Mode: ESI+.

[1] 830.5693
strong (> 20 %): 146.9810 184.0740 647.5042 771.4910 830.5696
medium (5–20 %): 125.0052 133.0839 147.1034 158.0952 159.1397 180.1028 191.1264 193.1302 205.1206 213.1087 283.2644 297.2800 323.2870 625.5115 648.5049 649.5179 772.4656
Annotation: Probably PC 40:8, C48H80NO8P, as [M+H]+. Observed at 593 s.
Peak assignments: 158.0952 C11H12N+; 184.0740 C12H10NO+; 191.1264 C9H19O4+; 205.1206 C13H17O2+; 771.4910 C45H72O8P+ (loss of C3H9N); 830.5696 precursor

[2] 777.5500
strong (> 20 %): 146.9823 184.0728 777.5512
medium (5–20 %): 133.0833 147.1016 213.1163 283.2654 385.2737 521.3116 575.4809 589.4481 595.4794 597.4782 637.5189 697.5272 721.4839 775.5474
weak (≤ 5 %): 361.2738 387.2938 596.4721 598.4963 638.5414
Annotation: Neutral losses: C4H8 to 721.4839. Fragments with one fitting formula: 147.1016 C7H15O3+. Observed at 599 s.

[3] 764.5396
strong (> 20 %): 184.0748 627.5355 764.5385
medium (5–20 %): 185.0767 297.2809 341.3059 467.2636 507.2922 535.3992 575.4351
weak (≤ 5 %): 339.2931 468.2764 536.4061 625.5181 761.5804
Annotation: Probably PC 32:1;O2, C40H78NO10P, as [M+H]+. Observed at 591 s.
Peak assignments: 184.0748 C12H10NO+; 764.5385 precursor

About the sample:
Organism: Homo sapiens
Acquired on: maXis
Sample metadata: material: plasma
Project: S aureus infection biomarkers
MassIVE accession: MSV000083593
